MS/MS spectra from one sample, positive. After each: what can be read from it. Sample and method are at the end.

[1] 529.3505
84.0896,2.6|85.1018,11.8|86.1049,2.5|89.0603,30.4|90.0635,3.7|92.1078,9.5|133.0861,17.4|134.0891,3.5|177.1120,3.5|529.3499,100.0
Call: Low-mass fragments fit 133.0861 C6H13O3+, 89.0603 C4H9O2+, 85.1018 C6H13+. Possible markers: 133.0861 (polyethylene glycol unit), 89.0603 (polyethylene glycol unit). RT = 3.0 min

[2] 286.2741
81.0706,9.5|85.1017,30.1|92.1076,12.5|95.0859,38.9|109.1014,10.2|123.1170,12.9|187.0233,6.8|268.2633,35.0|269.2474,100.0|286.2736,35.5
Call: Composition C17H36NO2+; not identified further. RT = 3.2 min

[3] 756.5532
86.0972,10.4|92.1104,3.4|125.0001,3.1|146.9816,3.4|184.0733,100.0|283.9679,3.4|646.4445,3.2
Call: Likely formula C42H78NO8P ([M+H]+, ion C42H79NO8P+). Estimated probability 0.91. RT = 3.0 min.
Annotated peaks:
86.0972 = C5H12N+
184.0733 = C5H15NO4P+

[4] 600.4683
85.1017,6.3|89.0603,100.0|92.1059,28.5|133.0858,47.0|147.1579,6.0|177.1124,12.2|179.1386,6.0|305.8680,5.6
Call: Likely Polidocanol, CCCCCCCCCCCCOCCOCCOCCOCCOCCOCCOCCOCCOCCO or a close isomer (C30H62O10, [M+NH4]+). Likely class: Organooxygen compounds. Estimated probability 0.85. RT = 2.4 min.
Annotated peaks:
85.1017 = C6H13+
89.0603 = C4H9O2+
133.0858 = C6H13O3+
177.1124 = C8H17O4+
Ranked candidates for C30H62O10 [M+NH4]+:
Polidocanol, CCCCCCCCCCCCOCCOCCOCCOCCOCCOCCOCCOCCOCCO, p=0.85
not listed, p=0.15

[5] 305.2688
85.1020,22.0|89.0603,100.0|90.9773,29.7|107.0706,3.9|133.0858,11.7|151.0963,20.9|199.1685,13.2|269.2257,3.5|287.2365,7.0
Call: [M+H]+ of C17H36O4; a weak lead is 2-[2-(2-undecoxyethoxy)ethoxy]ethanol, CCCCCCCCCCCOCCOCCOCCO or something close to it. Estimated probability 0.51. RT = 2.3 min.
Annotated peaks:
85.1020 = C6H13+
151.0963 = C6H15O4+ (loss of C11H22)
Ranked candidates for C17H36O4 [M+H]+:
2-[2-(2-undecoxyethoxy)ethoxy]ethanol, CCCCCCCCCCCOCCOCCOCCO, p=0.51
2-[2-[2-(8-methyldecoxy)ethoxy]ethoxy]ethanol, CCC(C)CCCCCCCOCCOCCOCCO, p=0.04
2-[2-[2-(2-methyldecoxy)ethoxy]ethoxy]ethanol, CCCCCCCCC(C)COCCOCCOCCO, p=0.03
not listed, p=0.42

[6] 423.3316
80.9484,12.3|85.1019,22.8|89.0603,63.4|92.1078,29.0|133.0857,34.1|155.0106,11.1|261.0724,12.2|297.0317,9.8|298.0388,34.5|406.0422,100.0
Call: Likely formula C22H46O7 ([M+H]+, ion C22H47O7+). RT = 2.0 min

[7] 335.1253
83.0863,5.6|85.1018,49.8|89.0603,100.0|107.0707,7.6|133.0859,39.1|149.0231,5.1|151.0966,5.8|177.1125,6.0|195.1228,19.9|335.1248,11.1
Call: [M+Na]+ of C19H20O4; a weak lead is c1cc(OCC2CO2)ccc1Cc1ccc(OCC2CO2)cc1 or something close to it. Likely class: Benzene and substituted derivatives. Another ion of the same compound would help confirm this. Estimated probability 0.53. RT = 3.2 min.
Annotated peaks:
83.0863 = C6H11+
85.1018 = C6H13+
107.0707 = C4H11O3+
149.0231 = C8H5O3+ (loss of C11H15NaO)
335.1248 = C19H20NaO4+ precursor

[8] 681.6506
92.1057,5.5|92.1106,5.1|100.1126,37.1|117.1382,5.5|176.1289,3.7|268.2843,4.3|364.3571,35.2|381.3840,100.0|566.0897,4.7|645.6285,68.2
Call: Composition C42H85N2O4+; not identified further. RT = 2.9 min

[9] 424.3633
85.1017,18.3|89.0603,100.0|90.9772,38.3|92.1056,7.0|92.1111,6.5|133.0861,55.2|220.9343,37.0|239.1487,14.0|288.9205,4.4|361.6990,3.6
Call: Likely Laureth-5, CCCCCCCCCCCCOCCOCCOCCOCCOCCO or a close isomer (C22H46O6, [M+NH4]+). This scan alone may not settle the call. Estimated probability 0.72. RT = 2.8 min.
Annotated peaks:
85.1017 = C6H13+
Ranked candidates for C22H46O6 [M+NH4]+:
Laureth-5, CCCCCCCCCCCCOCCOCCOCCOCCOCCO, p=0.72
not listed, p=0.28

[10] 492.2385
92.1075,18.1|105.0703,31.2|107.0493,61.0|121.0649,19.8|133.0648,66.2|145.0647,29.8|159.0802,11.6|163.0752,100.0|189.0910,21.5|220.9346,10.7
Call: Likely formula C29H30O6 ([M+NH4]+, ion C29H34NO6+). Estimated probability 0.96. RT = 2.7 min.
Annotated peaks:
105.0703 = C8H9+
107.0493 = C7H7O+
121.0649 = C8H9O+
133.0648 = C9H9O+
145.0647 = C10H9O+
159.0802 = C11H11O+
163.0752 = C10H11O2+
189.0910 = C12H13O2+
Ranked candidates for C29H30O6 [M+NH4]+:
c1ccc(OCC2CO2)c(Cc2cccc(Cc3ccccc3OCC3CO3)c2OCC2CO2)c1, p=0.09
CC(c1ccc(OCC2CO2)cc1)(c1ccc(OCC2CO2)cc1)c1ccc(OCC2CO2)cc1, p=0.06
c1cc(OCC2CO2)ccc1Cc1ccc(Cc2ccc(OCC3CO3)cc2)c(OCC2CO2)c1, p=0.04
not listed, p=0.81

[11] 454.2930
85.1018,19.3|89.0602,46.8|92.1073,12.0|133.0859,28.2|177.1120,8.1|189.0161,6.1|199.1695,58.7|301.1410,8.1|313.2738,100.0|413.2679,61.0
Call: Composition C21H45NO7P+; not identified further. Likely class: Glycerophospholipids. Estimated probability 1.00. RT = 3.0 min.
Annotated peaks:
85.1018 = C6H13+
89.0602 = C4H9O2+
133.0859 = C6H13O3+
177.1120 = C8H17O4+
189.0161 = C3H10O7P+
199.1695 = C12H23O2+
413.2679 = C19H42O7P+ (loss of C2H3N)

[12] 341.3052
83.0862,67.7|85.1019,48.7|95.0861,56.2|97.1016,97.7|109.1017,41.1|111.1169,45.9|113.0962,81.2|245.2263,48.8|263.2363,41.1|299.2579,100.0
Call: Likely formula C21H40O3 ([M+H]+, ion C21H41O3+). Estimated probability 0.83. RT = 2.4 min.
Annotated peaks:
83.0862 = C6H11+
85.1019 = C6H13+
95.0861 = C7H11+
97.1016 = C7H13+
109.1017 = C8H13+
111.1169 = C8H15+
113.0962 = C7H13O+
245.2263 = C18H29+ (loss of C3H12O3)

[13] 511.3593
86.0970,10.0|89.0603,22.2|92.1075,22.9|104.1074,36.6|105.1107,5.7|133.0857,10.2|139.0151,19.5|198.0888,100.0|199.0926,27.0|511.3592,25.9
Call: Low-mass fragments fit 104.1074 C5H14NO+, 89.0603 C4H9O2+, 86.0970 C5H12N+. Possible markers: 104.1074 (choline), 89.0603 (polyethylene glycol unit). RT = 2.5 min

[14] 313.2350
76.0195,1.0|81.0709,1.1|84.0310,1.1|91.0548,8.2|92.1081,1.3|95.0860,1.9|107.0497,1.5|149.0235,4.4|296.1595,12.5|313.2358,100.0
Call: Composition C16H34NaO4+; not identified further. Another ion of the same compound would help confirm this. RT = 2.3 min

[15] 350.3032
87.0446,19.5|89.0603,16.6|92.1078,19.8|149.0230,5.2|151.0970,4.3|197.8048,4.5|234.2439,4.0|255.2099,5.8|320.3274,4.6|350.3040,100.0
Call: Best ion formula, uncertain: C20H41NNaO2+. Another ion of the same compound would help confirm this. Estimated probability 0.86. RT = 2.4 min.
Annotated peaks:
87.0446 = C4H7O2+
350.3040 = C20H41NNaO2+ precursor

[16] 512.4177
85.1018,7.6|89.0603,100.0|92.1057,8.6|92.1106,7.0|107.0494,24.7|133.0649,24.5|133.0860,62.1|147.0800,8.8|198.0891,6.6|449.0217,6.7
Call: Best ion formula, uncertain: C26H58NO8+. This spectrum alone may not be enough to confirm it. Estimated probability 0.53. RT = 2.7 min.
Annotated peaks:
85.1018 = C6H13+
89.0603 = C4H9O2+
107.0494 = C7H7O+
133.0649 = C9H9O+
133.0860 = C6H13O3+
147.0800 = C10H11O+
Ranked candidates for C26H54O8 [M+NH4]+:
Dodecylheptaglycol, CCCCCCCCCCCCOCCOCCOCCOCCOCCOCCOCCO, p=0.32
not listed, p=0.68

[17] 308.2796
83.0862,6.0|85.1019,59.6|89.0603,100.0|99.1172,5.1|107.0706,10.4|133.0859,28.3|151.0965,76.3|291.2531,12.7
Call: [M+NH4]+ of C16H34O4; a weak lead is 2-[2-(2-decoxyethoxy)ethoxy]ethanol, CCCCCCCCCCOCCOCCOCCO or something close to it. Estimated probability 0.52. RT = 3.2 min.
Annotated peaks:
83.0862 = C6H11+
85.1019 = C6H13+
99.1172 = C7H15+
107.0706 = C4H11O3+
151.0965 = C6H15O4+ (loss of C10H23N)
Ranked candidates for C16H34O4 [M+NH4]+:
2-[2-(2-decoxyethoxy)ethoxy]ethanol, CCCCCCCCCCOCCOCCOCCO, p=0.44
2-[2-[2-(8-methylnonoxy)ethoxy]ethoxy]ethanol, CC(C)CCCCCCCOCCOCCOCCO, p=0.11
not listed, p=0.45

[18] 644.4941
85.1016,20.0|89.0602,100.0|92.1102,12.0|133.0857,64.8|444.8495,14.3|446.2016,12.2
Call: [M+NH4]+ of C32H66O11; a weak lead is CCCCCCCCCCCCOCCOCCOCCOCCOCCOCCOCCOCCOCCOCCO or something close to it. Estimated probability 0.60. RT = 3.0 min.
Annotated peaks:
85.1016 = C6H13+
89.0602 = C4H9O2+
133.0857 = C6H13O3+
Ranked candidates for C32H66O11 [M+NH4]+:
CCCCCCCCCCCCOCCOCCOCCOCCOCCOCCOCCOCCOCCOCCO, p=0.60
not listed, p=0.40

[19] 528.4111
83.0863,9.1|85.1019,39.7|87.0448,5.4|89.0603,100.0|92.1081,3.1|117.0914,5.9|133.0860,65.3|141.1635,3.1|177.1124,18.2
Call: [M+NH4]+ of C26H54O9; a weak lead is CCCCCCCCCCOCCOCCOCCOCCOCCOCCOCCOCCO or something close to it. Estimated probability 0.52. RT = 2.5 min.
Annotated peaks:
83.0863 = C6H11+
85.1019 = C6H13+
87.0448 = C4H7O2+
89.0603 = C4H9O2+
117.0914 = C6H13O2+
133.0860 = C6H13O3+
177.1124 = C8H17O4+
Ranked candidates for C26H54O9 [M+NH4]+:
CCCCCCCCCCOCCOCCOCCOCCOCCOCCOCCOCCO, p=0.47
CC(C)CCCCCCCOCCOCCOCCOCCOCCOCCOCCOCCO, p=0.08
CCCCCC(CCC)COCCOCCOCCOCCOCCOCCOCCOCCO, p=0.04
not listed, p=0.41

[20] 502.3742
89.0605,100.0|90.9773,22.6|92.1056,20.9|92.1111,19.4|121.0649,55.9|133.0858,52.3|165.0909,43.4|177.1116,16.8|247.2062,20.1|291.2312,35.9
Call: [M+NH4]+ of C27H48O7; a weak lead is CCCCCCCCCc1ccc(OCCOCCOCCOCCOCCOCCO)cc1 or something close to it. Estimated probability 0.51. RT = 2.1 min.
Annotated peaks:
121.0649 = C8H9O+
165.0909 = C10H13O2+
247.2062 = C17H27O+
Ranked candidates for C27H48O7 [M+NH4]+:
CCCCCCC(C)(C)c1ccc(OCCOCCOCCOCCOCCOCCO)cc1, p=0.21
CCCCCCCCCc1ccc(OCCOCCOCCOCCOCCOCCO)cc1, p=0.14
not listed, p=0.65

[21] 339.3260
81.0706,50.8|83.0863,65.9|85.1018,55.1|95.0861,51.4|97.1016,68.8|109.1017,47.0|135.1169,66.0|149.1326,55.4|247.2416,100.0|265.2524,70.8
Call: Composition C22H43O2+; not identified further. Estimated probability 1.00. RT = 2.8 min.
Annotated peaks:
81.0706 = C6H9+
83.0863 = C6H11+
85.1018 = C6H13+
95.0861 = C7H11+
97.1016 = C7H13+
109.1017 = C8H13+
135.1169 = C10H15+
149.1326 = C11H17+ (loss of C11H26O2)

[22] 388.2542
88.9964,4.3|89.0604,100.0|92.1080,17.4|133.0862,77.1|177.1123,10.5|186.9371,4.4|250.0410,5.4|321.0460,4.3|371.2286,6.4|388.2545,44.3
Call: Likely Octaethylene glycol, OCCOCCOCCOCCOCCOCCOCCOCCO (C16H34O9, [M+NH4]+). Estimated probability 0.89. RT = 3.0 min.
Annotated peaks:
89.0604 = C4H9O2+ (piece *CCOCCO)
133.0862 = C6H13O3+ (piece *CCOCCOCCO)
177.1123 = C8H17O4+ (piece *CCOCCOCCOCCO)
371.2286 = C16H35O9+ (loss of NH3)
388.2545 = C16H38NO9+ precursor
Ranked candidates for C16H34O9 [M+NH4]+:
Octaethylene glycol, OCCOCCOCCOCCOCCOCCOCCOCCO, p=0.89
not listed, p=0.11

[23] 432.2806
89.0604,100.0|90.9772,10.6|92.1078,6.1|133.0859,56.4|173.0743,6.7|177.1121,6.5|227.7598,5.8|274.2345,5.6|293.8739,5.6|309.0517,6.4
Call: Likely Nonaethylene glycol, OCCOCCOCCOCCOCCOCCOCCOCCOCCO (C18H38O10, [M+NH4]+). This scan alone may not settle the call. Estimated probability 0.79. RT = 3.0 min.
Annotated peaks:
89.0604 = C4H9O2+ (piece *CCOCCO)
133.0859 = C6H13O3+ (piece *CCOCCOCCO)
177.1121 = C8H17O4+ (piece *CCOCCOCCOCCO)
Ranked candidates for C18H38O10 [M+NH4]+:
Nonaethylene glycol, OCCOCCOCCOCCOCCOCCOCCOCCOCCO, p=0.79
not listed, p=0.21

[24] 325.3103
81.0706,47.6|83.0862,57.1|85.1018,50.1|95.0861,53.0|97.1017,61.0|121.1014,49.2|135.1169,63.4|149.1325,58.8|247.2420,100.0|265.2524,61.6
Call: Likely formula C21H40O2 ([M+H]+, ion C21H41O2+). Estimated probability 0.82. RT = 2.5 min.
Annotated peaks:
81.0706 = C6H9+
83.0862 = C6H11+
85.1018 = C6H13+
95.0861 = C7H11+
97.1017 = C7H13+
121.1014 = C9H13+
135.1169 = C10H15+ (loss of C11H26O2)
149.1325 = C11H17+ (loss of C10H24O2)
247.2420 = C18H31+ (loss of C3H10O2)

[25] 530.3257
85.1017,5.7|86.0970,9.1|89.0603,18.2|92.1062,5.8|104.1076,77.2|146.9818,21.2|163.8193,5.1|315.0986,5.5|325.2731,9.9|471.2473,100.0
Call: Low-mass fragments fit 104.1076 C5H14NO+, 89.0603 C4H9O2+, 86.0970 C5H12N+, 85.1017 C6H13+. Possible markers: 104.1076 (choline), 89.0603 (polyethylene glycol unit). RT = 2.3 min

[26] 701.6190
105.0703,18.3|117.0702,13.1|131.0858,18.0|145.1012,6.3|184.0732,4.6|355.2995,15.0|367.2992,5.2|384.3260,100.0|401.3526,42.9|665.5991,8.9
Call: Best ion formula, uncertain: C44H81N2O4+. Likely class: Fatty Acyls. Estimated probability 0.67. RT = 2.7 min.
Annotated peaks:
105.0703 = C8H9+
117.0702 = C9H9+
131.0858 = C10H11+
145.1012 = C11H13+
665.5991 = C44H77N2O2+ (loss of 2 H2O)
Ranked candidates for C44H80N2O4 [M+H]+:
CCCCCCC(O)CCCCCCCCCCC(=O)NCc1cccc(CNC(=O)CCCCCCCCCCC(O)CCCCCC)c1, p=0.33
not listed, p=0.67

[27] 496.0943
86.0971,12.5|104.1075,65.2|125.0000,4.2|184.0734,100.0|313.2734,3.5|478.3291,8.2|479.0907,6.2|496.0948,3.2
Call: Low-mass fragments fit 104.1075 C5H14NO+, 86.0971 C5H12N+. Possible markers: 104.1075 (choline). Candidate ion formulas, none certain: C28H19NO6P+, score 0.32. RT = 2.9 min

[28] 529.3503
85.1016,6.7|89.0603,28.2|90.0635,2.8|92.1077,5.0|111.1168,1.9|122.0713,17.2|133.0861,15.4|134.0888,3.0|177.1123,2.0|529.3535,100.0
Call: Low-mass fragments fit 133.0861 C6H13O3+, 122.0713 C6H8N3+, 111.1168 C8H15+, 89.0603 C4H9O2+, 85.1016 C6H13+. Possible markers: 133.0861 (polyethylene glycol unit), 89.0603 (polyethylene glycol unit). RT = 2.7 min

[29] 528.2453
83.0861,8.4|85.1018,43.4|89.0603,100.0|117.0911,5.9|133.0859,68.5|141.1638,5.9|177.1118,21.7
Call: Low-mass fragments fit 141.1638 C10H21+, 133.0859 C6H13O3+, 117.0911 C6H13O2+, 89.0603 C4H9O2+, 85.1018 C6H13+, 83.0861 C6H11+. Possible markers: 133.0859 (polyethylene glycol unit), 89.0603 (polyethylene glycol unit). RT = 2.6 min

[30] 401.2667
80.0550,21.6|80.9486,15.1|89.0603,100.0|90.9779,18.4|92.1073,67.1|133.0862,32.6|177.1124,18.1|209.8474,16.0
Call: Low-mass fragments fit 133.0862 C6H13O3+, 89.0603 C4H9O2+. Possible markers: 133.0862 (polyethylene glycol unit), 89.0603 (polyethylene glycol unit). RT = 3.0 min

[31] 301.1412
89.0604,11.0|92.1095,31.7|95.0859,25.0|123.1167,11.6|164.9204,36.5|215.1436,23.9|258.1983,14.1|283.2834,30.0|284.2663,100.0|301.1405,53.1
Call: Best ion formula, uncertain: C16H22NaO4+. Another ion of the same compound would help confirm this. RT = 2.4 min

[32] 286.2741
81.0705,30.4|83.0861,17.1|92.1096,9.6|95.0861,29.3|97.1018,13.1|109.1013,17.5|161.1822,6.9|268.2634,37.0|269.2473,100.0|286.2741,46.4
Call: Composition C17H36NO2+; not identified further. RT = 2.8 min

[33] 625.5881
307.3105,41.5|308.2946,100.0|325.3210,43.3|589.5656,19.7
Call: Composition C38H77N2O4+; not identified further. RT = 2.1 min

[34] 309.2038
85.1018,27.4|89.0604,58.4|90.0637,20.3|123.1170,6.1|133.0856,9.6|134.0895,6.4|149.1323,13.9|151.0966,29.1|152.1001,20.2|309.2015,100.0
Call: Low-mass fragments fit 123.1170 C9H15+, 89.0604 C4H9O2+, 85.1018 C6H13+. Possible markers: 89.0604 (polyethylene glycol unit). RT = 2.1 min

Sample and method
Organism: Homo sapiens
Acquired on: Exactive (Thermo Scientific)
Extract: chloroform/methanol
Strain: HepG2
Treatment: untreated control
Material: hepatoma cells
Project: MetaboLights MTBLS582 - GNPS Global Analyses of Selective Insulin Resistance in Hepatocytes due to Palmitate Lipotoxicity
